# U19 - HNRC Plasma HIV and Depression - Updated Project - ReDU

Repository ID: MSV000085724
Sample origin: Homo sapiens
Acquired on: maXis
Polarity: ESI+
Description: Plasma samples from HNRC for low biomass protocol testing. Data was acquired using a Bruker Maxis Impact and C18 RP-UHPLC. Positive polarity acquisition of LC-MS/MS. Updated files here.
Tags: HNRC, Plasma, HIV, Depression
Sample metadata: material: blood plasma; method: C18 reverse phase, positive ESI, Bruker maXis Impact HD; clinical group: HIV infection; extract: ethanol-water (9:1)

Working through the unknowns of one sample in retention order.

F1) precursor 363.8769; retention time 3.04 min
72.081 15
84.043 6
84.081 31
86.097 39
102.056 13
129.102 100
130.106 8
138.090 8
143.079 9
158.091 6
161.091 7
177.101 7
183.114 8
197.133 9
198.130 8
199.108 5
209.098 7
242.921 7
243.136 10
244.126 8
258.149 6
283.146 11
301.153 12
Low-mass fragments fit 129.102 C6H13N2O+, 86.097 C5H12N+, 84.081 C5H10N+, 72.081 C4H10N+. Possible markers: 86.097 (leucine or isoleucine immonium), 84.081 (lysine or pipecolate immonium). Formula: undetermined. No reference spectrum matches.

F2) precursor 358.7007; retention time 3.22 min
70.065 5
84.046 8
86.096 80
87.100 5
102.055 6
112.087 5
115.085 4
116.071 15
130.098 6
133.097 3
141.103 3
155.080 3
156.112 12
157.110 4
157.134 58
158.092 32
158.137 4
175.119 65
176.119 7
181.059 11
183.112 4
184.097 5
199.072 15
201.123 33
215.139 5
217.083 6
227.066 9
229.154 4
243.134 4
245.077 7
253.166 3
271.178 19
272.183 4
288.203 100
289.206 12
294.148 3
Low-mass fragments fit 158.092 C6H12N3O2+, 157.134 C8H17N2O+, 130.098 C5H12N3O+, 116.071 C5H10NO2+, 102.055 C4H8NO2+, 86.096 C5H12N+, 70.065 C4H8N+. Possible markers: 86.096 (leucine or isoleucine immonium). Formula: undetermined. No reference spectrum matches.

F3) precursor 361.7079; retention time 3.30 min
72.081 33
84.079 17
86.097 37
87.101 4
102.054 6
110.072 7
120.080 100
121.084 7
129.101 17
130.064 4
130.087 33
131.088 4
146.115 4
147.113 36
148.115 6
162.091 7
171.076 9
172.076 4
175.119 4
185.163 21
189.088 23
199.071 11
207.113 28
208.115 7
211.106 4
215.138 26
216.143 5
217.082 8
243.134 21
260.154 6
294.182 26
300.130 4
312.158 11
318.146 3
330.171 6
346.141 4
Low-mass fragments fit 147.113 C6H15N2O2+, 130.087 C6H12NO2+, 120.080 C8H10N+, 72.081 C4H10N+. Possible markers: 120.080 (phenylalanine immonium). Formula: undetermined. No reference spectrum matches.

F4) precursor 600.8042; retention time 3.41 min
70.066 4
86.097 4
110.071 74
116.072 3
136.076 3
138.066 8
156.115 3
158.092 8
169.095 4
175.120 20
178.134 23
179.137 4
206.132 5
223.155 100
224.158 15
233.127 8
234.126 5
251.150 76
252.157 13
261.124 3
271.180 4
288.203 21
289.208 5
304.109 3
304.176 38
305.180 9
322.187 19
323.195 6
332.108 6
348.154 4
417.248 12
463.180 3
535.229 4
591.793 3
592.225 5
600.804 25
Low-mass fragments fit 158.092 C6H12N3O2+, 138.066 C6H8N3O+. Formula: undetermined. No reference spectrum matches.

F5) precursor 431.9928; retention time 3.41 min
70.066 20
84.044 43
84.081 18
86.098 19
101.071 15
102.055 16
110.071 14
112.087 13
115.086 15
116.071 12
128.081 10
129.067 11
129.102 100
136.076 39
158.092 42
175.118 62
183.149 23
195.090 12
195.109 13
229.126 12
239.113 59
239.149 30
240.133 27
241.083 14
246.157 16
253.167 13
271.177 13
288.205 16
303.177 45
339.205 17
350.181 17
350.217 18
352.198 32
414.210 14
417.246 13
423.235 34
Low-mass fragments fit 158.092 C6H12N3O2+, 136.076 C8H10NO+, 116.071 C5H10NO2+, 115.086 C5H11N2O+, 112.087 C5H10N3+, 110.071 C5H8N3+, 102.055 C4H8NO2+, 101.071 C4H9N2O+, 84.081 C5H10N+, 84.044 C4H6NO+. Possible markers: 136.076 (tyrosine immonium), 84.081 (lysine or pipecolate immonium), 84.044 (glutamate or glutamine fragment). Formula: undetermined. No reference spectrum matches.

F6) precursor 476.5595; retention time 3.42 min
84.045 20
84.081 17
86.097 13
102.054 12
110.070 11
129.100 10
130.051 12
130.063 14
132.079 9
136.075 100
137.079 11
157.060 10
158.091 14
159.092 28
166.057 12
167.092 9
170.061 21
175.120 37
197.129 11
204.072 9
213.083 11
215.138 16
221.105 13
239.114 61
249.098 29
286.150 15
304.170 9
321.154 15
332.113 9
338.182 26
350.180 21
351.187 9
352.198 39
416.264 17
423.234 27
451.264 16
Low-mass fragments fit 159.092 C10H11N2+, 157.060 C6H9N2O3+, 86.097 C5H12N+, 84.081 C5H10N+, 84.045 C4H6NO+. Possible markers: 159.092 (tryptophan immonium), 84.081 (lysine or pipecolate immonium), 84.045 (glutamate or glutamine fragment). Formula: undetermined. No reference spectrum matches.

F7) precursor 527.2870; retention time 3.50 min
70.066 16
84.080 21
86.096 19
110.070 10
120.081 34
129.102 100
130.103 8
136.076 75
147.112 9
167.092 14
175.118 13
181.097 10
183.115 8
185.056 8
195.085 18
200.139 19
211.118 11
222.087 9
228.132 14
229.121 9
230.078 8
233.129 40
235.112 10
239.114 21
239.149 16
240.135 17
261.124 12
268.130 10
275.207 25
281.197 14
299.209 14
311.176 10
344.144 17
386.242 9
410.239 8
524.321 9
Low-mass fragments fit 147.112 C6H15N2O2+, 136.076 C8H10NO+, 120.081 C8H10N+, 86.096 C5H12N+, 84.080 C5H10N+. Possible markers: 136.076 (tyrosine immonium), 120.081 (phenylalanine immonium), 86.096 (leucine or isoleucine immonium). Formula: undetermined. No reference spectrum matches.

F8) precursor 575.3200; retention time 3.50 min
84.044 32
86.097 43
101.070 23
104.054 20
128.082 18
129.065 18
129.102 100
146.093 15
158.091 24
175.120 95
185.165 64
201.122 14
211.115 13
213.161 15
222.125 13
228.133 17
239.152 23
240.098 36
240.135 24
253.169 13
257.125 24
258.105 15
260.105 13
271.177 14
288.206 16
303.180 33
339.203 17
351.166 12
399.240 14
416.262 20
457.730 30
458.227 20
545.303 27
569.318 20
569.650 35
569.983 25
Low-mass fragments fit 101.070 C4H9N2O+, 84.044 C4H6NO+. Possible markers: 84.044 (glutamate or glutamine fragment). Formula: undetermined. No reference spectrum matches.

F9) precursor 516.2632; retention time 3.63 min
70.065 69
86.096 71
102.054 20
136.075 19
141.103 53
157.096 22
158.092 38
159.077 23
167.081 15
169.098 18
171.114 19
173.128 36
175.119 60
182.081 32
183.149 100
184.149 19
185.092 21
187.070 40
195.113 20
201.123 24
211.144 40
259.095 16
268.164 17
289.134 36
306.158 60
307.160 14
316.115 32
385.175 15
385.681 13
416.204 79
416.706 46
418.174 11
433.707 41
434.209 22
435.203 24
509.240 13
Low-mass fragments fit 167.081 C8H11N2O2+, 158.092 C6H12N3O2+, 86.096 C5H12N+, 70.065 C4H8N+. Possible markers: 86.096 (leucine or isoleucine immonium), 70.065 (proline immonium). Formula: undetermined. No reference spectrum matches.

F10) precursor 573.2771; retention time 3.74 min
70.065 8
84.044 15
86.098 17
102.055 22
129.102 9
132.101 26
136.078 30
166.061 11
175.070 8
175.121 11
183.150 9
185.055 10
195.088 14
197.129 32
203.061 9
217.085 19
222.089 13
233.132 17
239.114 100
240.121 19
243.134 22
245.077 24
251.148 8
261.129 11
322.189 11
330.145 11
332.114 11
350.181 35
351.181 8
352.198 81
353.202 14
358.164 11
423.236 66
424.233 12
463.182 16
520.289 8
Low-mass fragments fit 102.055 C4H8NO2+, 84.044 C4H6NO+, 70.065 C4H8N+. Formula: undetermined. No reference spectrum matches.

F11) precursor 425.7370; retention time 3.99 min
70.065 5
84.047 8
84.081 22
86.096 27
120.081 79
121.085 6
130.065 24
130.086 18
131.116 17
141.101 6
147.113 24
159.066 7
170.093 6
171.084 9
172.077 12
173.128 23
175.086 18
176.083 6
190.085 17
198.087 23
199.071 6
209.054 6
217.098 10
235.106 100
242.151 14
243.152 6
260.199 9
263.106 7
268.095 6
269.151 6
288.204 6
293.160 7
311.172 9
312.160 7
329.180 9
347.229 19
Low-mass fragments fit 147.113 C6H15N2O2+, 130.065 C9H8N+, 120.081 C8H10N+, 86.096 C5H12N+, 84.081 C5H10N+, 70.065 C4H8N+. Possible markers: 130.065 (indole methylene), 120.081 (phenylalanine immonium), 86.096 (leucine or isoleucine immonium). Formula: undetermined. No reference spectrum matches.

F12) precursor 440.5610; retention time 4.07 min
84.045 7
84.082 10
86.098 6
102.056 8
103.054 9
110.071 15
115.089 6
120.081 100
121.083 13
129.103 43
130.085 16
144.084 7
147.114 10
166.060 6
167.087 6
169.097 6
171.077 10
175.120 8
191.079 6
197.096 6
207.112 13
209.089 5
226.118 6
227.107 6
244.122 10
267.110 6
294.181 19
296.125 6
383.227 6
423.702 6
Low-mass fragments fit 129.103 C6H13N2O+, 120.081 C8H10N+, 110.071 C5H8N3+, 103.054 C8H7+, 84.045 C4H6NO+. Possible markers: 120.081 (phenylalanine immonium). Formula: undetermined. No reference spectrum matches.

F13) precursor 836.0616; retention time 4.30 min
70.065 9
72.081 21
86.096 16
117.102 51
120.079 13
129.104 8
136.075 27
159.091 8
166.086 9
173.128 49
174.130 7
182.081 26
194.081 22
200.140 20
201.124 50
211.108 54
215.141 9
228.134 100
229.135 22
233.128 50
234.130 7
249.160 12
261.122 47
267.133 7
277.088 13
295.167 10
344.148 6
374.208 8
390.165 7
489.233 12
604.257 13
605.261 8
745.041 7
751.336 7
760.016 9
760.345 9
Low-mass fragments fit 159.091 C10H11N2+, 117.102 C5H13N2O+, 86.096 C5H12N+, 72.081 C4H10N+, 70.065 C4H8N+. Possible markers: 86.096 (leucine or isoleucine immonium). Formula: undetermined. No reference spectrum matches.

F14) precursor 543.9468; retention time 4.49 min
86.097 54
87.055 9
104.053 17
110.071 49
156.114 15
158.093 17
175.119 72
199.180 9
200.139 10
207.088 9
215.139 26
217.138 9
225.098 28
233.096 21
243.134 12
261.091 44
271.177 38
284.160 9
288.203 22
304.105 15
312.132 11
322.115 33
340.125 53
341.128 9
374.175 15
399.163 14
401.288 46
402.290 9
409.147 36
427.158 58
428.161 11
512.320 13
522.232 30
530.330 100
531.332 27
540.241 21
Low-mass fragments fit 110.071 C5H8N3+, 87.055 C3H7N2O+, 86.097 C5H12N+. Possible markers: 110.071 (histidine immonium), 86.097 (leucine or isoleucine immonium). Formula: undetermined. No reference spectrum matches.

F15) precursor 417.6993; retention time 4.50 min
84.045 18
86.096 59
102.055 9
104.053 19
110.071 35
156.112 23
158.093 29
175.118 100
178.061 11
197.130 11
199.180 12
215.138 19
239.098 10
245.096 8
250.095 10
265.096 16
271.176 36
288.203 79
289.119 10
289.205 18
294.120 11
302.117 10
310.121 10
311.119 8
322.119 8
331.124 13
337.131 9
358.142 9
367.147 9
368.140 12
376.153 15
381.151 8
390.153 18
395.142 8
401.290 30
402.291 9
Low-mass fragments fit 110.071 C5H8N3+, 102.055 C4H8NO2+, 86.096 C5H12N+, 84.045 C4H6NO+. Possible markers: 110.071 (histidine immonium), 86.096 (leucine or isoleucine immonium), 84.045 (glutamate or glutamine fragment). Formula: undetermined. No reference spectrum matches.

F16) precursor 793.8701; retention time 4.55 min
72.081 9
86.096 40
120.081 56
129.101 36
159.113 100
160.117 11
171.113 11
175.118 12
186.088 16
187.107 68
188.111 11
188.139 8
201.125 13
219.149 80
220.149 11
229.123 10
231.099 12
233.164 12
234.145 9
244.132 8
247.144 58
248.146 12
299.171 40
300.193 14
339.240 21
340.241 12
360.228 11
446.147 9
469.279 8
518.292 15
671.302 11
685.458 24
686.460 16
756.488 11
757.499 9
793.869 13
Low-mass fragments fit 171.113 C8H15N2O2+, 120.081 C8H10N+, 86.096 C5H12N+, 72.081 C4H10N+. Possible markers: 120.081 (phenylalanine immonium), 86.096 (leucine or isoleucine immonium). Formula: undetermined. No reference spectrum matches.
